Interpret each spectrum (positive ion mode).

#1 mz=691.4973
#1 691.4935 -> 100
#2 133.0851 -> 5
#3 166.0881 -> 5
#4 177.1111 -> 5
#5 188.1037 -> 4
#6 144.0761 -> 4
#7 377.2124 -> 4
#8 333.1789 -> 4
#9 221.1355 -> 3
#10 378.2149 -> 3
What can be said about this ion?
Likely formula C35H72O11 ([M+Na]+, ion C35H72NaO11+). Estimated probability 0.78. Retention time: 9.7 min.
Possible structures for C35H72O11 [M+Na]+ (probability): CCCCCCCCCCCCCCCOCCOCCOCCOCCOCCOCCOCCOCCOCCOCCO (45%); CCCCCCCCCCCCCOCCOCCOCCOCCOCCOCCOCCOCCOCCOCCOCC (9%); CCCCCCCCCCCCOCC(C)OCC(C)OCC(C)OCCOCCOCCOCCOCCOCCOCCO (5%); something else (41%)
Peak formulas, by exact mass: 691.4935 C35H72NaO11+ (precursor); 177.1111 C8H17O4+; 133.0851 C6H13O3+

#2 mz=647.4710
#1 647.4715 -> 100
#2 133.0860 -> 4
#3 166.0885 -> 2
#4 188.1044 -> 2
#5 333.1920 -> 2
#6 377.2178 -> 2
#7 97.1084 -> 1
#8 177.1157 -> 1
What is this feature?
Likely formula C33H68O10 ([M+Na]+, ion C33H68NaO10+). This ion alone may not settle the call. Estimated probability 0.84. Retention time: 9.7 min.
Peak formulas, by exact mass: 647.4715 C33H68NaO10+ (precursor); 377.2178 C16H34NaO8+; 133.0860 C6H13O3+

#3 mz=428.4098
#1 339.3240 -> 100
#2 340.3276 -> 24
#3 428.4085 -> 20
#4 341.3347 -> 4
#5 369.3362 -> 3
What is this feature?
Likely formula C26H54NO3 ([M]+, ion C26H54NO3+). Estimated probability 0.80. Retention time: 9.8 min.
Possible structures for C26H54NO3 [M]+ (probability): CCCCCCCCCCCCCCCCCCCC(=O)OCC[N+](C)(C)CCO (in silico) (17%); something else (83%)
Peak formulas, by exact mass: 428.4085 C26H54NO3+ (precursor); 339.3240 C22H43O2+ (C4H11NO lost)

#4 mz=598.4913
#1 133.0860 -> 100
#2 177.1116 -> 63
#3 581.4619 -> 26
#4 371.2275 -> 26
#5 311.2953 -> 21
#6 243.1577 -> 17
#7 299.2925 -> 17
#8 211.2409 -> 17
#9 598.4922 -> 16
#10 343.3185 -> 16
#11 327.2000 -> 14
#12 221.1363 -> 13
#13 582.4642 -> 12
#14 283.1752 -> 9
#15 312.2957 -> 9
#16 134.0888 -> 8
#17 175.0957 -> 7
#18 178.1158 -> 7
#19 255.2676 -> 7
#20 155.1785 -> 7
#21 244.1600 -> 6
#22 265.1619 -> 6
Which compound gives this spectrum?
Tentatively CCCCCCCCCCCCCCCOCCOCCOCCOCCOCCOCCOCCOCCO or a related isomer (C31H64O9, [M+NH4]+). Estimated probability 0.51. Retention time: 9.8 min.
Possible structures for C31H64O9 [M+NH4]+ (probability): CCCCCCCCCCCCCCCOCCOCCOCCOCCOCCOCCOCCOCCO (41%); something else (59%)
Peak formulas, by exact mass: 598.4922 C31H68NO9+ (precursor); 581.4619 C31H65O9+ (NH3 lost); 371.2275 C16H35O9+; 327.2000 C14H31O8+; 311.2953 C20H39O2+; 299.2925 C19H39O2+; 283.1752 C12H27O7+; 265.1619 C12H25O6+; 255.2676 C17H35O+; 243.1577 C13H23O4+; 211.2409 C15H31+; 175.0957 C8H15O4+; 155.1785 C11H23+

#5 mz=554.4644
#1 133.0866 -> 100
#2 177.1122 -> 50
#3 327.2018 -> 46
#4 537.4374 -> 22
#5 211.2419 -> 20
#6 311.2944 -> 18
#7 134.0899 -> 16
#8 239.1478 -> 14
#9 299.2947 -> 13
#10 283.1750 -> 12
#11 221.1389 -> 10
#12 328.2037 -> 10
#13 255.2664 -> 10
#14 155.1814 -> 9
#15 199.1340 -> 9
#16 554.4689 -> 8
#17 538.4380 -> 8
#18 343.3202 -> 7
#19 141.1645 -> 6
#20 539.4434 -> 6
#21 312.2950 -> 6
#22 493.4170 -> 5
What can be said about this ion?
Tentatively CCCCCCCCCCCCCCCOCCOCCOCCOCCOCCOCCOCCO or a related isomer (C29H60O8, [M+NH4]+). Estimated probability 0.53. Retention time: 9.9 min.
Possible structures for C29H60O8 [M+NH4]+ (probability): CCCCCCCCCCCCCCCOCCOCCOCCOCCOCCOCCOCCO (53%); something else (47%)
Peak formulas, by exact mass: 554.4689 C29H64NO8+ (precursor); 537.4374 C29H61O8+ (NH3 lost); 327.2018 C14H31O8+; 299.2947 C19H39O2+; 283.1750 C12H27O7+; 255.2664 C17H35O+; 239.1478 C10H23O6+; 211.2419 C15H31+; 199.1340 C11H19O3+; 141.1645 C10H21+

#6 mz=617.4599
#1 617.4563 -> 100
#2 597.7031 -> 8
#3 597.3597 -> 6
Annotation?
The ion is C32H66NaO9+. This ion alone may not settle the call. Retention time: 10.3 min.

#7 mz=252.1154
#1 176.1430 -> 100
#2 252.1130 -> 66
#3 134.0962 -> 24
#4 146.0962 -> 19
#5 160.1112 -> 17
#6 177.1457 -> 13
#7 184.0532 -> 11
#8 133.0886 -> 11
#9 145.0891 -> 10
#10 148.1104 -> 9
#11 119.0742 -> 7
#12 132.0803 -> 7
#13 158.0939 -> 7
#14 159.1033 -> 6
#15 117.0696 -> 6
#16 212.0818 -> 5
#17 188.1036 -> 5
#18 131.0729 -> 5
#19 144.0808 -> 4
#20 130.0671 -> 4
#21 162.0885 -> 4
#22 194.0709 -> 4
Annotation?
Ranked ion formulas (unconfirmed): C14H19ClNO+, score 0.32. Neutral losses: C5H8 to 184.0532. Retention time: 14.2 min.

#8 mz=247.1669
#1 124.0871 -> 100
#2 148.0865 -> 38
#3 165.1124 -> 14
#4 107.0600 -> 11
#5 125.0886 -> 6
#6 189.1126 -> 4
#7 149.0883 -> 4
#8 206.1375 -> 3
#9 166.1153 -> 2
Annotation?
Best ion formula, uncertain: C12H19N6+. Estimated probability 0.74. Retention time: 14.2 min.
Peak formulas, by exact mass: 189.1126 C10H13N4+ (C2H6N2 lost); 165.1124 C8H13N4+ (C4H6N2 lost); 148.0865 C8H10N3+ (C4H9N3 lost); 124.0871 C6H10N3+; 107.0600 C6H7N2+

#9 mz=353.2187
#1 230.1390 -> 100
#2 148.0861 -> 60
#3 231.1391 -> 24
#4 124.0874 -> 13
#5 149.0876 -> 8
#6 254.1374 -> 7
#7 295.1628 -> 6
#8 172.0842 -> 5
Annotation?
Ranked ion formulas (unconfirmed): C17H29N4O4+, score 0.31. Retention time: 14.3 min.

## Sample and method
Species named by the depositors: Homo sapiens
Mass spectrometer: maXis
Material: child mattress dust
Health: no asthma
Project: Mattress Dust
MassIVE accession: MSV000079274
